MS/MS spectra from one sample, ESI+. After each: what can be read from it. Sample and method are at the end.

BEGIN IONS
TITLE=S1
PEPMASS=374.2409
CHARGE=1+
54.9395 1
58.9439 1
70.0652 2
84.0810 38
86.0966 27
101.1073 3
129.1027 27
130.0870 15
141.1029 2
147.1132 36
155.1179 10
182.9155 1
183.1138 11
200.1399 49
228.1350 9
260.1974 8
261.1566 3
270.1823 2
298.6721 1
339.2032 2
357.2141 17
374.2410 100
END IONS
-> [M+H]+ of C16H31N5O5; a weak lead is asparagylleucyllysine, CC(C)CC(NC(=O)C(N)CC(N)=O)C(=O)NC(CCCCN)C(=O)O or something close to it. Class: Polypeptides. Retention time: 9.3 min. Collision energy 30.
Ranked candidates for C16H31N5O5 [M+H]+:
asparagylleucyllysine, CC(C)CC(NC(=O)C(N)CC(N)=O)C(=O)NC(CCCCN)C(=O)O (0.20)
asparagylisoleucyllysine, CCC(C)C(NC(=O)C(N)CC(N)=O)C(=O)NC(CCCCN)C(=O)O (0.07)
not listed (0.73)
Fragment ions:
84.0810: C5H10N+
86.0966: C5H12N+
101.1073: C5H13N2+
129.1027: C6H13N2O+
130.0870: C6H12NO2+
141.1029: C7H13N2O+
147.1132: C6H15N2O2+
155.1179: C8H15N2O+
183.1138: C9H15N2O2+ loss of C7H17N3O3
200.1399: C9H18N3O2+ loss of C7H14N2O3
228.1350: C10H18N3O3+ loss of C6H14N2O2
260.1974: C12H26N3O3+ loss of C4H6N2O2
261.1566: C10H21N4O4+ loss of C6H11NO
270.1823: C13H24N3O3+ loss of C3H8N2O2
357.2141: C16H29N4O5+ loss of NH3
374.2410: C16H32N5O5+ precursor

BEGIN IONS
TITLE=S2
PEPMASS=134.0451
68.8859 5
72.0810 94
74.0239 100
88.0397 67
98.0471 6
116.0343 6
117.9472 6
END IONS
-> Likely Aspartic acid, NC(CC(=O)O)C(=O)O (C4H7NO4, [M+H]+). Class: Carboxylic acids and derivatives. Retention time: 9.3 min. Collision energy 30.
Ranked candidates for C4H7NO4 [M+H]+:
Aspartic acid, NC(CC(=O)O)C(=O)O (0.90)
not listed (0.10)
Fragment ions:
74.0239: C2H4NO2+ loss of C2H4O2
88.0397: C3H6NO2+ loss of CH2O2
116.0343: C4H6NO3+ loss of H2O

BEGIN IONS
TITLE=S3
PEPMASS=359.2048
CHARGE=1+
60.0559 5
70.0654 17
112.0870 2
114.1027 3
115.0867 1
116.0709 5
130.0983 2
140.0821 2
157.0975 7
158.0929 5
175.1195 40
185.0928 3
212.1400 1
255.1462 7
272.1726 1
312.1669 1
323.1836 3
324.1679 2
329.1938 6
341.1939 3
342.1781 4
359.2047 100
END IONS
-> [M+H]+ of C14H26N6O5; a weak lead is Ser-Pro-Arg, NC(N)=NCCCC(NC(=O)C1CCCN1C(=O)C(N)CO)C(=O)O or something close to it. Class: Polypeptides. Retention time: 9.7 min. Collision energy 30.
Ranked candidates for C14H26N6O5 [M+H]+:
Ser-Pro-Arg, NC(N)=NCCCC(NC(=O)C1CCCN1C(=O)C(N)CO)C(=O)O (0.62)
not listed (0.38)
Fragment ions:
70.0654: C4H8N+
112.0870: C5H10N3+
114.1027: C5H12N3+
116.0709: C5H10NO2+
130.0983: C5H12N3O+
140.0821: C6H10N3O+
157.0975: C7H13N2O2+
158.0929: C6H12N3O2+
175.1195: C6H15N4O2+ loss of C8H12N2O3
185.0928: C8H13N2O3+ loss of C6H14N4O2
255.1462: C11H19N4O3+ loss of C3H8N2O2
323.1836: C14H23N6O3+ loss of 2 H2O
324.1679: C14H22N5O4+ loss of H2O + NH3
329.1938: C13H25N6O4+ loss of CH2O
341.1939: C14H25N6O4+ loss of H2O
342.1781: C14H24N5O5+ loss of NH3
359.2047: C14H27N6O5+ precursor

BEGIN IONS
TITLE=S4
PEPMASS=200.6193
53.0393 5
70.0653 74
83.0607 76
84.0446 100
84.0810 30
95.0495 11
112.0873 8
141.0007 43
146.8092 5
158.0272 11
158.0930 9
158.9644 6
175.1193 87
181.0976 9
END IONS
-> Unknown. Retention time: 9.7 min. Collision energy 30.

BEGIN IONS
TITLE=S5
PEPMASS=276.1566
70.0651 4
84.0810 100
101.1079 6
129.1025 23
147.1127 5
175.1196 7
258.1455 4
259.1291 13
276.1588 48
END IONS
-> [M+H]+ of C11H21N3O5; a weak lead is lysylglutamic acid, NCCCCC(N)C(=O)NC(CCC(=O)O)C(=O)O or something close to it. Class: Carboxylic acids and derivatives. Retention time: 9.9 min. Collision energy 30.
Ranked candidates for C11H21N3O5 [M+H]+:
lysylglutamic acid, NCCCCC(N)C(=O)NC(CCC(=O)O)C(=O)O (0.52)
gamma-Glutamyllysine, NCCCCC(NC(=O)CCC(N)C(=O)O)C(=O)O (0.03)
not listed (0.45)
Fragment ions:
70.0651: C4H8N+
84.0810: C5H10N+ loss of C6H12N2O5
101.1079: C5H13N2+ loss of C6H9NO5
129.1025: C6H13N2O+ loss of C5H9NO4
147.1127: C6H15N2O2+ loss of C5H7NO3
258.1455: C11H20N3O4+ loss of H2O
259.1291: C11H19N2O5+ loss of NH3
276.1588: C11H22N3O5+ precursor

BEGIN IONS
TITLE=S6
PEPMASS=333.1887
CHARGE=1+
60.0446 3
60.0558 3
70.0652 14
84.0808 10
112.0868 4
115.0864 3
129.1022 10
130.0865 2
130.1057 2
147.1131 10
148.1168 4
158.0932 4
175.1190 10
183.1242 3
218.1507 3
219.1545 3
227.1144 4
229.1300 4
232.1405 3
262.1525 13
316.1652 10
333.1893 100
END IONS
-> Tentative formulas, best first: C12H25N6O5+ (85% of fragment height). The first would be C12H24N6O5 as [M+H]+. Assuming C12H25N6O5+: peaks explained: 262.1525 C9H20N5O4+, 232.1405 C8H18N5O3+, 229.1300 C9H17N4O3+, 227.1144 C9H15N4O3+, 218.1507 C9H20N3O3+, 183.1242 C8H15N4O+, 175.1190 C6H15N4O2+, 158.0932 C6H12N3O2+, 147.1131 C6H15N2O2+, 130.0865 C6H12NO2+, 129.1022 C6H13N2O+, 115.0864 C5H11N2O+, 112.0868 C5H10N3+, 84.0808 C5H10N+, 70.0652 C4H8N+, 60.0446 C2H6NO+. Retention time: 9.9 min. Collision energy 30.

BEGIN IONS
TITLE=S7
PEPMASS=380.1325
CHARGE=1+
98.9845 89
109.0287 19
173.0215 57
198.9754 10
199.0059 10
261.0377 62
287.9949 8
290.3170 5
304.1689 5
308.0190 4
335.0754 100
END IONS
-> Best ion formula, uncertain: C11H27NO11P+. Retention time: 9.9 min. Collision energy 30.
Fragment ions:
98.9845: H4O4P+
109.0287: C6H5O2+
173.0215: C3H10O6P+
261.0377: C6H14O9P+ loss of C5H13NO2
335.0754: C9H20O11P+ loss of C2H7N

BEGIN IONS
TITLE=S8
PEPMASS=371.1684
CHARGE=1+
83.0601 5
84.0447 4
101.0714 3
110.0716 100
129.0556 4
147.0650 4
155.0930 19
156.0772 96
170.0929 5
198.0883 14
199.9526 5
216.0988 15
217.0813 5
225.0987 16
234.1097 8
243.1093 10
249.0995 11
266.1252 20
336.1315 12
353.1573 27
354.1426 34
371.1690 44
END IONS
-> Likely formula C14H22N6O6 ([M+H]+, ion C14H23N6O6+). Class: Polypeptides. Retention time: 10.0 min. Collision energy 30.
Ranked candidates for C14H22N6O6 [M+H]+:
NC(=O)CCC(N)C(=O)NC(CO)C(=O)NC(Cc1cnc[nH]1)C(=O)O (0.24)
not listed (0.76)
Fragment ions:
83.0601: C4H7N2+
110.0716: C5H8N3+
147.0650: C6H11O4+
155.0930: C6H11N4O+
156.0772: C6H10N3O2+
170.0929: C7H12N3O2+
198.0883: C8H12N3O3+ loss of C6H11N3O3
216.0988: C8H14N3O4+ loss of C6H9N3O2
225.0987: C9H13N4O3+ loss of C5H10N2O3
234.1097: C8H16N3O5+ loss of C6H7N3O
243.1093: C9H15N4O4+ loss of C5H8N2O2
249.0995: C11H13N4O3+ loss of C3H10N2O3
266.1252: C11H16N5O3+ loss of C3H7NO3
336.1315: C14H18N5O5+ loss of H2O + NH3
353.1573: C14H21N6O5+ loss of H2O
354.1426: C14H20N5O6+ loss of NH3
371.1690: C14H23N6O6+ precursor

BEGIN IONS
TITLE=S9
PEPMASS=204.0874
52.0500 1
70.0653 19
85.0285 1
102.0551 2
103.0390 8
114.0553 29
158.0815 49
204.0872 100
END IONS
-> [M+H]+ of C8H13NO5; best candidate, uncertain: 1-(3-carboxy-3-hydroxypropyl)azetidine-2-carboxylic acid, O=C(O)C(O)CCN1CCC1C(=O)O. Class: Carboxylic acids and derivatives. Retention time: 10.1 min. Collision energy 30.
Ranked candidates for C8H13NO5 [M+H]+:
1-(3-carboxy-3-hydroxypropyl)azetidine-2-carboxylic acid, O=C(O)C(O)CCN1CCC1C(=O)O (0.57)
2-hydroxy-4-(4-hydroxy-2-oxopyrrolidin-1-yl)butanoic acid, O=C(O)C(O)CCN1CC(O)CC1=O (0.03)
not listed (0.40)
Fragment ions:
70.0653: C4H8N+ loss of C4H6O5
102.0551: C4H8NO2+ loss of C4H6O3
103.0390: C4H7O3+ loss of C4H7NO2
114.0553: C5H8NO2+ loss of C3H6O3
158.0815: C7H12NO3+ loss of CH2O2
204.0872: C8H14NO5+ precursor

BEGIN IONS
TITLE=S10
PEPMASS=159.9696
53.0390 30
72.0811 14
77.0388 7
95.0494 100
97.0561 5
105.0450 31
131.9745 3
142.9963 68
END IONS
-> Unknown. The spectrum may be mixed. Retention time: 10.5 min. Collision energy 30.

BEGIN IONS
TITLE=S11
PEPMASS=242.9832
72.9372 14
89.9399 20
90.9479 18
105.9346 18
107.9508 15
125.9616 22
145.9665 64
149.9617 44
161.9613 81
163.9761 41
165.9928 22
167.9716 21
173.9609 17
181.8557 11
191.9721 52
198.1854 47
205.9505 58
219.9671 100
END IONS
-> Likely inorganic or metal-containing ion. Retention time: 11.7 min. Collision energy 30.

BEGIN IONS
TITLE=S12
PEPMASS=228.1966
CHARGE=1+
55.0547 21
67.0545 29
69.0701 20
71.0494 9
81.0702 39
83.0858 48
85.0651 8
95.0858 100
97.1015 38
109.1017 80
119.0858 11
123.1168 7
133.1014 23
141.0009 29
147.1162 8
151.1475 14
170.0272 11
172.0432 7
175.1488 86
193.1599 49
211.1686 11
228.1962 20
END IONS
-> Composition C13H26NO2+; not identified further. A better scan would help confirm this. Retention time: 14.9 min. Collision energy 30.
Fragment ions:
55.0547: C4H7+ loss of C9H19NO2
67.0545: C5H7+ loss of C8H19NO2
69.0701: C5H9+ loss of C8H17NO2
71.0494: C4H7O+ loss of C9H19NO
81.0702: C6H9+ loss of C7H17NO2
83.0858: C6H11+ loss of C7H15NO2
85.0651: C5H9O+ loss of C8H17NO
95.0858: C7H11+ loss of C6H15NO2
97.1015: C7H13+ loss of C6H13NO2
109.1017: C8H13+ loss of C5H13NO2
119.0858: C9H11+ loss of C4H15NO2
123.1168: C9H15+ loss of C4H11NO2
133.1014: C10H13+ loss of C3H13NO2
175.1488: C13H19+ loss of 2 H2O + NH3
193.1599: C13H21O+ loss of H2O + NH3
228.1962: C13H26NO2+ precursor

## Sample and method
Organism: Homo sapiens
Acquired on: Thermo Q Exactive Plus Orbitrap
Sample metadata: method: HILIC, positive mode; material: jejunum lumen supernatant; time: time point 5; factor: Time point 5
Study: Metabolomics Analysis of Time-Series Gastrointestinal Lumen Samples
